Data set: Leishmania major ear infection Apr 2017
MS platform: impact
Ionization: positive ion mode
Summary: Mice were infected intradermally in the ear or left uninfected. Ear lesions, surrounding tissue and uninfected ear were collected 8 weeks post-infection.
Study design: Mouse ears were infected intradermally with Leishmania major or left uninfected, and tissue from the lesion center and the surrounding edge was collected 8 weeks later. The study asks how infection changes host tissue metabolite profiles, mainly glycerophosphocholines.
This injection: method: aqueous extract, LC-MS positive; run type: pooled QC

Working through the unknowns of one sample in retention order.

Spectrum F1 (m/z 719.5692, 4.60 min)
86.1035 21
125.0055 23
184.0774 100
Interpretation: C39H80N2O7P+; most likely C39H79N2O7P as [M+H]+. No structure assigned. (p = 0.88).
Annotated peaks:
  184.0774: C12H10NO+

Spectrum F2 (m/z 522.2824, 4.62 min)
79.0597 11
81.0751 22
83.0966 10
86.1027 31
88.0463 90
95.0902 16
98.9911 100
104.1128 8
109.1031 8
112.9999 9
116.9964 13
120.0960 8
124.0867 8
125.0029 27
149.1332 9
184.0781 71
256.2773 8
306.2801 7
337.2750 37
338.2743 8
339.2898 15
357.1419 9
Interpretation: Tentative composition C24H45NO9P+. Much of the strong signal is not assigned to this ion.

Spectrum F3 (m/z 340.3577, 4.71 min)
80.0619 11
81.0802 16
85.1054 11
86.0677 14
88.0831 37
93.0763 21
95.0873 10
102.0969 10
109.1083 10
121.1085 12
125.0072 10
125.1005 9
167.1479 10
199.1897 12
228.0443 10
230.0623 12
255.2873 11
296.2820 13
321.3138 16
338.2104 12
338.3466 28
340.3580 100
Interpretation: Tentative composition C22H46NO+. This spectrum alone may not be enough to confirm it. Much of the strong signal is not assigned to this ion.

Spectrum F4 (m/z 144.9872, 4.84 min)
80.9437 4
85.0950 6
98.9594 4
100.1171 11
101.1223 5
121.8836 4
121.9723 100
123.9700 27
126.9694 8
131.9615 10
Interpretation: Reads as inorganic or metal-containing ion. (p = 0.80)

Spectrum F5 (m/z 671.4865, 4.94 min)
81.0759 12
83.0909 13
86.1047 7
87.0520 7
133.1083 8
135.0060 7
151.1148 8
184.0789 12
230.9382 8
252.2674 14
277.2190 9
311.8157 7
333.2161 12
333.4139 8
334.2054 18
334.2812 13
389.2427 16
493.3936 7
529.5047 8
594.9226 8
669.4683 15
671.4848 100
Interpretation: Tentative composition C39H68NaO7+. Another ion of the same compound would help confirm this.

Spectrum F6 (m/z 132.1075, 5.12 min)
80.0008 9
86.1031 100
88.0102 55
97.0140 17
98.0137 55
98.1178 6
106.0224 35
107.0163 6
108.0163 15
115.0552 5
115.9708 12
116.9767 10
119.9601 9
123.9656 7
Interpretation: Losses from the precursor: CH2O2 to 86.1031.

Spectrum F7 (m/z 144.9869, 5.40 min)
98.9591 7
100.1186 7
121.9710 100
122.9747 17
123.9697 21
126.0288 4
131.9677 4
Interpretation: Reads as inorganic or metal-containing ion. (p = 0.80)

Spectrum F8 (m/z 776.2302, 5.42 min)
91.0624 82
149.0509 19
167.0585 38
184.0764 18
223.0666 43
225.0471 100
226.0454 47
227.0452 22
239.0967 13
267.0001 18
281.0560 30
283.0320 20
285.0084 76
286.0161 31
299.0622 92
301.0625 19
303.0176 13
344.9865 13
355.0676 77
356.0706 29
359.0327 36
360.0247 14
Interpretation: Reads as siloxane background ion. (p = 0.95)

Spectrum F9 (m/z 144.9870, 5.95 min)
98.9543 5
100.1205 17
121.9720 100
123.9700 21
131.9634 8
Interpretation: Reads as inorganic or metal-containing ion. (p = 0.80)

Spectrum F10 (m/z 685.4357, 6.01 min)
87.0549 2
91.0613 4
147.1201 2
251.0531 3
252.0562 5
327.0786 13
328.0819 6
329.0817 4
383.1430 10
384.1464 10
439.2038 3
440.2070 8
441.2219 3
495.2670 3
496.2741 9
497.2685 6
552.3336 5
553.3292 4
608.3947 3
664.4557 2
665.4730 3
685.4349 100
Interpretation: Tentative composition C42H63NaO4P+. (p = 0.76)

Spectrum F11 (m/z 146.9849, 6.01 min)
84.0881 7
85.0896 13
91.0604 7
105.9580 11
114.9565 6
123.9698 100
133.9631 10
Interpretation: Reads as inorganic or metal-containing ion. (p = 0.80)

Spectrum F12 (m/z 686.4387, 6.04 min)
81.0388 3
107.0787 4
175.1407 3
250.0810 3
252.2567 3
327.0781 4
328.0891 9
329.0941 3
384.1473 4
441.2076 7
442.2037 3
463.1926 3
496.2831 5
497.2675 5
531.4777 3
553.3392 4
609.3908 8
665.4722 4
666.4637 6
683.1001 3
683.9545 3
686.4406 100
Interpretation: Tentative composition C36H65NO9P+. This scan alone may not settle the call.

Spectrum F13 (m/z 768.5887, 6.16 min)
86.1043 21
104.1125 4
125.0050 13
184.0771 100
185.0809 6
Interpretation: Likely the lipid PC O-36:4 (C44H82NO7P, [M+H]+). (p = 0.77).
Annotated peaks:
  184.0771: C12H10NO+

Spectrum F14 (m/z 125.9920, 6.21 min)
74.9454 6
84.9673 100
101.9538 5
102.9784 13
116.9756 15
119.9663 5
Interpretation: Reads as inorganic or metal-containing ion. (p = 0.80)

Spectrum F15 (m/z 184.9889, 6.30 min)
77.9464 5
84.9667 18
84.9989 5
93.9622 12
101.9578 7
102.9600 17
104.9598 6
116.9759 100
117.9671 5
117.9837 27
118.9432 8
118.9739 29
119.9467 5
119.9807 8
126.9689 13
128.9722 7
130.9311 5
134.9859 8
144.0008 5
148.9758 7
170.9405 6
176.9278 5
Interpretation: Reads as inorganic or metal-containing ion. This scan alone may not settle the call. (p = 0.78)

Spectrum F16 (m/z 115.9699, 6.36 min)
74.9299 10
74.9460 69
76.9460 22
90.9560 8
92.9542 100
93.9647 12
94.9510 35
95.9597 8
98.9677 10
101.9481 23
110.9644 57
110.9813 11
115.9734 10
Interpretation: Reads as inorganic or metal-containing ion. (p = 0.80)

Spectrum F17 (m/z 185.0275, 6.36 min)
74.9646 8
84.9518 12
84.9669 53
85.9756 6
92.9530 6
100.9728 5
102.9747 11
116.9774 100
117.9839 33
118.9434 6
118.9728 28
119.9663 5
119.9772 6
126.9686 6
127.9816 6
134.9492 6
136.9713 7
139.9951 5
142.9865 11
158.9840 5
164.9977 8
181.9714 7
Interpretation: Reads as inorganic or metal-containing ion. This scan alone may not settle the call. (p = 0.78)

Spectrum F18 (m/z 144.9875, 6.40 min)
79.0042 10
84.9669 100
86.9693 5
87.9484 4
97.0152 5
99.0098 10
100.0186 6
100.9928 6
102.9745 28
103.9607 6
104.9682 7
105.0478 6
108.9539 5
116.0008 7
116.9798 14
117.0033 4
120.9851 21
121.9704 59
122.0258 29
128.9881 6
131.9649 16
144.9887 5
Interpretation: Reads as inorganic or metal-containing ion. (p = 0.80)

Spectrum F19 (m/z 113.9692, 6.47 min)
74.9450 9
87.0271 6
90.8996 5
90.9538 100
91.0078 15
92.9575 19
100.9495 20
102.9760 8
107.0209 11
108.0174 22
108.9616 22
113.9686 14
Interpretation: Reads as inorganic or metal-containing ion. This scan alone may not settle the call. (p = 0.76)

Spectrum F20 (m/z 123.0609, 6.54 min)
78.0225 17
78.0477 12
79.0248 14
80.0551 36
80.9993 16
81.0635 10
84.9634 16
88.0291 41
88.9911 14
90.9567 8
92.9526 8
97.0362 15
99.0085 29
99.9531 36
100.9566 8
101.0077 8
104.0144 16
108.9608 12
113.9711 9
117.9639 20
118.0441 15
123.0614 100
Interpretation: Losses from the precursor: HNCO to 80.0551.

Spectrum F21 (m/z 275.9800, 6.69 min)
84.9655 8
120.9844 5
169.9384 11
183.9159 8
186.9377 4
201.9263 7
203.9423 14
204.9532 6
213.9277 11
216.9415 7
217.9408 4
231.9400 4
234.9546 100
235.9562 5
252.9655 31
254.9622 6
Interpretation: Reads as inorganic or metal-containing ion. This scan alone may not settle the call. (p = 0.78)

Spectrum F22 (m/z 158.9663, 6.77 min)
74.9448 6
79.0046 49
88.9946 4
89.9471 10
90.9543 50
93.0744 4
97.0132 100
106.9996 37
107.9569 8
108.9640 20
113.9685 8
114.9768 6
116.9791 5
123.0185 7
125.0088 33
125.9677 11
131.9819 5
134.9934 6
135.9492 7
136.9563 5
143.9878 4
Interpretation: Reads as inorganic or metal-containing ion. (p = 0.80)
